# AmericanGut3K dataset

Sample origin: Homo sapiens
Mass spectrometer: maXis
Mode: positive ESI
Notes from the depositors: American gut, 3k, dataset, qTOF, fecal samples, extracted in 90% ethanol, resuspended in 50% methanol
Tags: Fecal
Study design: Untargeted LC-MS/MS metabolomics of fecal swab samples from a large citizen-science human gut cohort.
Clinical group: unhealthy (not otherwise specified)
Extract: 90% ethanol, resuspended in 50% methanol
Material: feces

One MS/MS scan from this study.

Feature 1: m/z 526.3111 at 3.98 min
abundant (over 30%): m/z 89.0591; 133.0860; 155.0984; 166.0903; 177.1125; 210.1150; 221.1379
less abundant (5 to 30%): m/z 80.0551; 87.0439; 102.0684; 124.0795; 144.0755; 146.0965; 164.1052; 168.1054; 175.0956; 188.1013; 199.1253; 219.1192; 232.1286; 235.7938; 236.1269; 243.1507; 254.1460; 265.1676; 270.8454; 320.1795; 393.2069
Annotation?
Best ion formula, uncertain: C29H45NNaO6+. Another ion of the same compound would help confirm this.
Annotated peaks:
- 87.0439 = C4H7O2+
- 146.0965 = C10H12N+
- 164.1052 = C8H15NNaO+
- 175.0956 = C8H15O4+
- 236.1269 = C13H18NO3+
- 265.1676 = C15H23NO3+•
